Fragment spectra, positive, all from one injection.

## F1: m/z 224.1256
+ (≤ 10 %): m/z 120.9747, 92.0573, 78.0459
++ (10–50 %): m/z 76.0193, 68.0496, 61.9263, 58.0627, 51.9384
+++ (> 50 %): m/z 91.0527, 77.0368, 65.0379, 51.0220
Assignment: Composition C12H18NO3+; not identified further. A better scan would help confirm this. Confidence 0.92. Eluted at 13 s.
Peaks: 91.0527 C7H7+ (loss of C5H11NO3); 77.0368 C6H5+ (loss of C6H13NO3); 68.0496 C4H6N+ (loss of C8H12O3); 65.0379 C5H5+ (loss of C7H13NO3); 51.0220 C4H3+ (loss of C8H15NO3)

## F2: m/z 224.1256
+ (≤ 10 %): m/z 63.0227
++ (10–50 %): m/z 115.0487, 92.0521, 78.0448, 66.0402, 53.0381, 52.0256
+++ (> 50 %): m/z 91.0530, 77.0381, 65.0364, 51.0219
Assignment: Best ion formula, uncertain: C12H18NO3+. A better scan would help confirm this. Confidence 0.62. Eluted at 15 s.
Peaks: 91.0530 C7H7+ (loss of C5H11NO3); 77.0381 C6H5+ (loss of C6H13NO3); 53.0381 C4H5+ (loss of C8H13NO3); 51.0219 C4H3+ (loss of C8H15NO3)

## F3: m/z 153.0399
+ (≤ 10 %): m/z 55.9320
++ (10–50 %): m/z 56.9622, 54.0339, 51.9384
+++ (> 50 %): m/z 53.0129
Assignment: Likely formula C5H4N4O2 ([M+H]+, ion C5H5N4O2+). Confidence 0.85. Eluted at 30 s.
Peaks: 54.0339 C3H4N+ (loss of C2HN3O2); 53.0129 C2HN2+ (loss of C3H4N2O2)
Chance of each structure for C5H4N4O2 [M+H]+: 7-hydroxy-1H-purin-6-one, O=c1[nH]cnc2ncn(O)c12: 0.05; 2-(1,3,4-oxadiazol-2-ylmethyl)-1,3,4-oxadiazole, c1nnc(Cc2nnco2)o1: 0.04; 2-(4-cyanotriazol-2-yl)acetic acid, N#Cc1cnn(CC(=O)O)n1: 0.04; something else: 0.87

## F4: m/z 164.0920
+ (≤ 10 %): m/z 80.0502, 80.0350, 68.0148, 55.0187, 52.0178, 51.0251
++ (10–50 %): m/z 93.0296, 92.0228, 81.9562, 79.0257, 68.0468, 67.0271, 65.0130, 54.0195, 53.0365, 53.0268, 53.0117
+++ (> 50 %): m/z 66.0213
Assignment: Likely 6-dimethylaminopurine, CN(C)c1ncnc2nc[nH]c12 (C7H9N5, [M+H]+). Confidence 0.85. Eluted at 31 s.
Peaks: 92.0228 C4H2N3+ (loss of C3H8N2); 80.0502 C5H6N+ (loss of C2H4N4); 65.0130 C3HN2+ (loss of C4H9N3); 53.0117 C2HN2+ (loss of C5H9N3); 52.0178 C3H2N+ (loss of C4H8N4)
Chance of each structure for C7H9N5 [M+H]+: 6-dimethylaminopurine, CN(C)c1ncnc2nc[nH]c12: 0.85; something else: 0.15

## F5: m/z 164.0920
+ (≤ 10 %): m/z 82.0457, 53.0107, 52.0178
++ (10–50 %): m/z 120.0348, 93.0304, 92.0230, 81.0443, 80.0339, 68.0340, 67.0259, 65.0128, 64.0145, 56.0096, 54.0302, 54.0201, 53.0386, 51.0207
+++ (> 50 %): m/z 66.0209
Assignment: [M+H]+ of C7H9N5; best candidate, uncertain: 6-dimethylaminopurine, CN(C)c1ncnc2nc[nH]c12. Confidence 0.53. Eluted at 32 s.
Peaks: 92.0230 C4H2N3+ (loss of C3H8N2); 81.0443 C4H5N2+ (loss of C3H5N3); 65.0128 C3HN2+ (loss of C4H9N3); 53.0386 C4H5+ (loss of C3H5N5); 52.0178 C3H2N+ (loss of C4H8N4)
Chance of each structure for C7H9N5 [M+H]+: 6-dimethylaminopurine, CN(C)c1ncnc2nc[nH]c12: 0.53; something else: 0.47

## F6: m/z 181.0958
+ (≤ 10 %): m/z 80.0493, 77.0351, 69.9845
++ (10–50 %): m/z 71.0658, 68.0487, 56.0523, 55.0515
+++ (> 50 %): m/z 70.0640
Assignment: Best ion formula, uncertain: C9H13N2O2+. Confidence 0.66. Eluted at 33 s.
Peaks: 80.0493 C5H6N+ (loss of C4H7NO2); 70.0640 C4H8N+ (loss of C5H5NO2); 68.0487 C4H6N+ (loss of C5H7NO2)

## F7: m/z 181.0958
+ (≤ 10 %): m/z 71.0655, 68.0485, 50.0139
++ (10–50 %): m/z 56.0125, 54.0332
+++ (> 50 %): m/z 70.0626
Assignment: Composition C9H13N2O2+; not identified further. Much of the strong signal is not assigned to this ion. Eluted at 34 s.

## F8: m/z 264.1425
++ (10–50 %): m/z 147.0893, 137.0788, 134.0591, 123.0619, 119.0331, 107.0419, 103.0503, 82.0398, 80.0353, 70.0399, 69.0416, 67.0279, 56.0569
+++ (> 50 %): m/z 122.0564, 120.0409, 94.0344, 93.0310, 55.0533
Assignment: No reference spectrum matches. No confident formula. Fragments with one fitting formula: 67.0279 C3H3N2+, 55.0533 C4H7+. Eluted at 35 s.

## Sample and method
Sample origin: Antarctic bacteria
Acquired on: Agilent QTOF
Study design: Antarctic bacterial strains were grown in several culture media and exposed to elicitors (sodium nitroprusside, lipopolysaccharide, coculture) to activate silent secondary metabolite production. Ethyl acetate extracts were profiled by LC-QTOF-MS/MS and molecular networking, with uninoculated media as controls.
Medium: YES
Title: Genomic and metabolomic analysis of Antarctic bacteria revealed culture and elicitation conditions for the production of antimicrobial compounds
